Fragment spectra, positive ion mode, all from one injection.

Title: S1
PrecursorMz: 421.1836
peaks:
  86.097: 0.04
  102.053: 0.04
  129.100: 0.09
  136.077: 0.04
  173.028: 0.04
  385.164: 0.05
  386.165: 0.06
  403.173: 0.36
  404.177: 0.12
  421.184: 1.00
Precursor loses H2O to 403.173. Low-mass fragments fit 86.097 C5H12N+. It comes off at 2.9 min.

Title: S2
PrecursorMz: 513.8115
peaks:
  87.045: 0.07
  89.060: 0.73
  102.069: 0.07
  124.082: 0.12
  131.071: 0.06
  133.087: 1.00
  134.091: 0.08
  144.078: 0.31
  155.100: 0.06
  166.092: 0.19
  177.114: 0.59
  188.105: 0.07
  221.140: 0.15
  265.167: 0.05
Low-mass fragments fit 89.060 C4H9O2+, 87.045 C4H7O2+. It comes off at 3.9 min.

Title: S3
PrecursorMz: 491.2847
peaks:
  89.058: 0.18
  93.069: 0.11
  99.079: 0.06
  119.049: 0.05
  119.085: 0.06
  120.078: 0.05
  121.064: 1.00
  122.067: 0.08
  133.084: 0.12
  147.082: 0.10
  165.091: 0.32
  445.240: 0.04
[M+H]+ of C24H42O10, probably OCCOCCOCCOCCOCCOCCOCCOCCOCCOc1ccccc1. Confidence 0.72. It comes off at 4.4 min.
Assigned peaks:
  89.058 C4H9O2+ (piece *CCOCCO)
  93.069 C7H9+
  119.049 C8H7O+
  119.085 C9H11+
  121.064 C8H9O+ (piece *CCOc1ccccc1)
  165.091 C10H13O2+ (piece *CCOCCOc1ccccc1)
Candidates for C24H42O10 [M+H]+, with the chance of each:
  OCCOCCOCCOCCOCCOCCOCCOCCOCCOc1ccccc1 72%
  something else 28%

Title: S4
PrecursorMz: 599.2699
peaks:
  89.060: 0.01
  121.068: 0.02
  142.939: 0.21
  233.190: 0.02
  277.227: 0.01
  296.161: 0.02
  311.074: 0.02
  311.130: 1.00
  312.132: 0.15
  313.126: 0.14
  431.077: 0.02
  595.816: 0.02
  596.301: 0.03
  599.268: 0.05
Ranked ion formulas (unconfirmed): C28H48NaO8S2+, score 0.13. It comes off at 5.9 min.

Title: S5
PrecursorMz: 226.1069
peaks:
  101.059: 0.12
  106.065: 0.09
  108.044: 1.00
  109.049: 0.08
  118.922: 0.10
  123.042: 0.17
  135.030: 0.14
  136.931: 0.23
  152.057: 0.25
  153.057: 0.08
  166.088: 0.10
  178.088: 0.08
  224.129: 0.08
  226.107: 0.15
Ion formula probably C11H16NO4+. Confidence 0.76. It comes off at 0.4 min.
Assigned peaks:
  101.059 C5H9O2+
  106.065 C7H8N+
  108.044 C6H6NO+
  226.107 C11H16NO4+ precursor

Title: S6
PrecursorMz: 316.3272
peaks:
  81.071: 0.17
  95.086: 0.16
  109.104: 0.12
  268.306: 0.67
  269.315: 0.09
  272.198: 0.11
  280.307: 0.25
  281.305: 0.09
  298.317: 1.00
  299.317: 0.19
Precursor loses H2O to 298.317, 2 H2O to 280.307. Low-mass fragments fit 95.086 C7H11+. It comes off at 6.3 min.

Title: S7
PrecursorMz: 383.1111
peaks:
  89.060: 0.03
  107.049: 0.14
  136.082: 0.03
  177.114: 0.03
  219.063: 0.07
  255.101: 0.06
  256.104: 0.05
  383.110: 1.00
Ion formula probably C19H20NaO7+. Confidence 0.56. It comes off at 3.7 min.
Assigned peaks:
  89.060 C4H9O2+
  107.049 C7H7O+
  219.063 C10H12NaO4+
  255.101 C16H15O3+
  383.110 C19H20NaO7+ precursor

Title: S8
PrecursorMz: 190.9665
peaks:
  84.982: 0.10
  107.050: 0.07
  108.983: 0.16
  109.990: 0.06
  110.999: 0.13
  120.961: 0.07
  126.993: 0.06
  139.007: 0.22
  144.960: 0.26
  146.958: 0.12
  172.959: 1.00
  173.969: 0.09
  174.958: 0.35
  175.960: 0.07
Ion C7H5Cl2O2+, likely [M+H]+ of C7H4Cl2O2; structure open. It comes off at 4.3 min.

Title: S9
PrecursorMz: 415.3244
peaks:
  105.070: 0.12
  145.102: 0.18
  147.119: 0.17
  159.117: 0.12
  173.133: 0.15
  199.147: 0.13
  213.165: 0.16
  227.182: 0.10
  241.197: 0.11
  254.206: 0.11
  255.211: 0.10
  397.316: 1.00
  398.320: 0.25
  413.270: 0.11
Ion formula probably C27H43O3+. May be an in-source fragment. It comes off at 6.0 min.

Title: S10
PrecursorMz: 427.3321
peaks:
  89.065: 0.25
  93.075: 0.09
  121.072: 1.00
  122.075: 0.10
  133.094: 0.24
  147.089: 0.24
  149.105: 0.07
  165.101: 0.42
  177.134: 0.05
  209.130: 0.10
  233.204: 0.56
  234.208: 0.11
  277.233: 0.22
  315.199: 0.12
Ion formula probably C27H43N2O2+. This scan alone may not settle the call. Some main peaks are unassigned, so the spectrum may be mixed. It comes off at 6.6 min.

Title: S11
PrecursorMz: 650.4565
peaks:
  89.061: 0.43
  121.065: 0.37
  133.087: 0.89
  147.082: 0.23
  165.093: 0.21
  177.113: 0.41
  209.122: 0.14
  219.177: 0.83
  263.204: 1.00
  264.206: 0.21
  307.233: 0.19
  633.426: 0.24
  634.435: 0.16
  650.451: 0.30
Precursor loses NH3 to 633.426. Low-mass fragments fit 121.065 C8H9O+. It comes off at 6.4 min.

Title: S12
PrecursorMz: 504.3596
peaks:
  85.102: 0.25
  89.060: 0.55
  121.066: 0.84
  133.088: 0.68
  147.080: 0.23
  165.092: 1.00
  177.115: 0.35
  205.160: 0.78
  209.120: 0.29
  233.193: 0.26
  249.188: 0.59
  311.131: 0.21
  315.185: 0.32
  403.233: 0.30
Low-mass fragments fit 89.060 C4H9O2+, 85.102 C6H13+. It comes off at 6.1 min.

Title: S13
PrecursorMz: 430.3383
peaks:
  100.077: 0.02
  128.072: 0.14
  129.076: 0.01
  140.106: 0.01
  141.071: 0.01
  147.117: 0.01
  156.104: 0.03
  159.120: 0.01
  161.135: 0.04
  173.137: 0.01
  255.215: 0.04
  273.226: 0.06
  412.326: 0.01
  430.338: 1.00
Low-mass fragments fit 147.117 C11H15+, 141.071 C11H9+. It comes off at 4.2 min.

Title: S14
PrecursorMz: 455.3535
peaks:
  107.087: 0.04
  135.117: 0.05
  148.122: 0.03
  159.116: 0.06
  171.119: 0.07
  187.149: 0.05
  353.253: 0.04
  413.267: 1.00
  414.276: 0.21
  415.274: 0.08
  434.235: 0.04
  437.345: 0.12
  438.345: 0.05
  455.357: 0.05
Ion formula probably C30H47O3+. This scan alone may not settle the call. Some main peaks are unassigned, so the spectrum may be mixed. It comes off at 5.7 min.

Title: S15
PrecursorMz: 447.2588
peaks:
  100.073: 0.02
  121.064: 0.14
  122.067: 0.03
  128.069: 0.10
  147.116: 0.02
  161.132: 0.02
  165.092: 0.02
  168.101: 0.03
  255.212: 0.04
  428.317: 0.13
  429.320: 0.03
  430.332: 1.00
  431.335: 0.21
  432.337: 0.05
Composition C22H39O9+; not identified further. This ion alone may not settle the call. Some main peaks are unassigned, so the spectrum may be mixed. It comes off at 4.4 min.

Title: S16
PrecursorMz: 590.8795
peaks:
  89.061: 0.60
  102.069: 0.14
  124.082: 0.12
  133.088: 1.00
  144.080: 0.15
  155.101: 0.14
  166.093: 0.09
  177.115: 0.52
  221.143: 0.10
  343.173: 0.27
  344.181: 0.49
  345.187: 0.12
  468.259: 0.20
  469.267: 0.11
Not annotated. It comes off at 4.1 min.

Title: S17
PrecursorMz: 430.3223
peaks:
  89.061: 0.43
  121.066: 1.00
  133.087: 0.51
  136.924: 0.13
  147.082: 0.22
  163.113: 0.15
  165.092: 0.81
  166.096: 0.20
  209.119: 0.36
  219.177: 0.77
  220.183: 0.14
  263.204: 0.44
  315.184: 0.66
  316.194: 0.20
Low-mass fragments fit 89.061 C4H9O2+. It comes off at 6.4 min.

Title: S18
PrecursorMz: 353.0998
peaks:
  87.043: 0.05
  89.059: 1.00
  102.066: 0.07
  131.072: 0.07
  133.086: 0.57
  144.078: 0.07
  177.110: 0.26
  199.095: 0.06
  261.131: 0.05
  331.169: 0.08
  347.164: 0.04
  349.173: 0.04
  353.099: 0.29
Ion formula probably C18H18NaO6+. This ion alone may not settle the call. Confidence 0.88. It comes off at 3.5 min.
Assigned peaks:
  87.043 C4H7O2+
  89.059 C4H9O2+
  133.086 C6H13O3+
  353.099 C18H18NaO6+ precursor

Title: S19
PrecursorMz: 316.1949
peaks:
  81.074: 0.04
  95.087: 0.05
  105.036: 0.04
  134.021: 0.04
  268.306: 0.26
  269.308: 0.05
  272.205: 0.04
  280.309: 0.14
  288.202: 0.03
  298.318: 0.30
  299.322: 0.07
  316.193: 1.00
Precursor loses CO2 to 272.205. Low-mass fragments fit 95.087 C7H11+. It comes off at 6.3 min.

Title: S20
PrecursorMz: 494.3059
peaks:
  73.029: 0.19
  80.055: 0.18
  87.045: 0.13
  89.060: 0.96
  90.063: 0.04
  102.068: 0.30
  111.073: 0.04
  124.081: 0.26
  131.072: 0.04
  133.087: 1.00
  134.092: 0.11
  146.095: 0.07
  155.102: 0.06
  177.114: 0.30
Low-mass fragments fit 89.060 C4H9O2+, 87.045 C4H7O2+, 73.029 C3H5O2+. It comes off at 3.9 min.

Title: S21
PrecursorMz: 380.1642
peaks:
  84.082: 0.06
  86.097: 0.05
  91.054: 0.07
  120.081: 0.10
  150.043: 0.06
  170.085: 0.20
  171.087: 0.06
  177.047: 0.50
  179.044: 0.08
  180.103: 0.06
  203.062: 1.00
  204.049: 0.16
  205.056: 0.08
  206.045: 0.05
Low-mass fragments fit 120.081 C8H10N+, 91.054 C7H7+, 84.082 C5H10N+. It comes off at 3.1 min.

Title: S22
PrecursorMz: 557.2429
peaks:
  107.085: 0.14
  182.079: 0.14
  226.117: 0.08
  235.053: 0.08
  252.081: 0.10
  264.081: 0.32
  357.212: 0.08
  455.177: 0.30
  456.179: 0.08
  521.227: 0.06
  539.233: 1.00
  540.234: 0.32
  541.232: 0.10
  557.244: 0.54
Ion C28H37N4O6S+, likely [M+H]+ of C28H36N4O6S; structure open. Confidence 0.87. It comes off at 2.7 min.
Assigned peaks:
  107.085 C8H11+
  226.117 C10H16N3O3+
  455.177 C23H27N4O4S+
  539.233 C28H35N4O5S+ (loss of H2O)
  557.244 C28H37N4O6S+ precursor

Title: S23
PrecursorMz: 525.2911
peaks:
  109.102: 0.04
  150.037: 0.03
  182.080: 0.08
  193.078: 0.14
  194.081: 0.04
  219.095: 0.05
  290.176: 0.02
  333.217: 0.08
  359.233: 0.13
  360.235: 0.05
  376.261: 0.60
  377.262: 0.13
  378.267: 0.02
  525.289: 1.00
Ion formula probably C22H46NaO12+. This ion alone may not settle the call. It comes off at 3.3 min.

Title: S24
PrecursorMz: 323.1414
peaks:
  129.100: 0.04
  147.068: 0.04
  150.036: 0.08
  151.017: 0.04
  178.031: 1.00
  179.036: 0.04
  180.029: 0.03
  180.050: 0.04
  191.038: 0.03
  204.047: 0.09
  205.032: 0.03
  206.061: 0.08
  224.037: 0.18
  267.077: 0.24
Ion C16H23N2O3S+, likely [M+H]+ of C16H22N2O3S; structure open. Confidence 0.78. It comes off at 2.8 min.
Assigned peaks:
  150.036 C8H8NS+
  178.031 C9H8NOS+
  204.047 C11H10NOS+
  206.061 C11H12NOS+
  224.037 C10H10NO3S+ (loss of C6H13N)
  267.077 C12H15N2O3S+ (loss of C4H8)

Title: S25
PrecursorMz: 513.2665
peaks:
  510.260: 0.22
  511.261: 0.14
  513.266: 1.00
Composition C24H42NaO10+; not identified further. This ion alone may not settle the call. It comes off at 4.5 min.

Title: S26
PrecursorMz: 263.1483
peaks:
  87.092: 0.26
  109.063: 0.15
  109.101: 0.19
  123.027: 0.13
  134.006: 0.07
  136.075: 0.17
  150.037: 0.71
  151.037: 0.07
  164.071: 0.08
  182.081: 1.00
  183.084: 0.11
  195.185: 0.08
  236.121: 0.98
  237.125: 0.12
Low-mass fragments fit 109.101 C8H13+, 87.092 C4H11N2+. It comes off at 3.3 min.

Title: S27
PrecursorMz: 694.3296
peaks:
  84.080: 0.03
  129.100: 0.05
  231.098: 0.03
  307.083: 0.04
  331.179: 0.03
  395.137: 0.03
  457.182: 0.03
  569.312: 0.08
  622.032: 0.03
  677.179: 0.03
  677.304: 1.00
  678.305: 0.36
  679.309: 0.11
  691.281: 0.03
Ion formula probably C26H57NNaO16S+. This ion alone may not settle the call. Confidence 0.83. It comes off at 3.1 min.
Assigned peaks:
  569.312 C24H50NaO13+
  677.304 C26H54NaO16S+ (loss of NH3)

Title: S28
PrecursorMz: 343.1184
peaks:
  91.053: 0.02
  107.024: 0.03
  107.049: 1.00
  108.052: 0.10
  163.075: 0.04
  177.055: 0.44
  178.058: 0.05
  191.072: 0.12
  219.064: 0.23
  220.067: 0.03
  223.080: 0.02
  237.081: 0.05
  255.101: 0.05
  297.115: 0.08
Ion C19H19O6+, likely [M+H]+ of C19H18O6; structure open. Confidence 0.86. It comes off at 3.7 min.
Assigned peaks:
  107.049 C7H7O+
  177.055 C10H9O3+
  219.064 C12H11O4+
  255.101 C16H15O3+ (loss of C3H4O3)

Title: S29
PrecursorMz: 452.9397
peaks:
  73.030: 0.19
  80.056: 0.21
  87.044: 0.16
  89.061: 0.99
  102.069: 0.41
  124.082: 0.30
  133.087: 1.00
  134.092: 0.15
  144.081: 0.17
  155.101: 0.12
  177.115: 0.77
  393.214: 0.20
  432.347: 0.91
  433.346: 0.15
Low-mass fragments fit 144.081 C10H10N+, 87.044 C4H7O2+. It comes off at 4.2 min.

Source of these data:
Sample origin: Homo sapiens
Instrument: maXis
Preparation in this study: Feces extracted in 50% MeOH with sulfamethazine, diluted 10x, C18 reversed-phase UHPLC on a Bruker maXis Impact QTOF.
Material: feces
Extract: 50% methanol
Method: C18 RP-UHPLC, Bruker maXis Impact
Treatment: with buffer
Clinical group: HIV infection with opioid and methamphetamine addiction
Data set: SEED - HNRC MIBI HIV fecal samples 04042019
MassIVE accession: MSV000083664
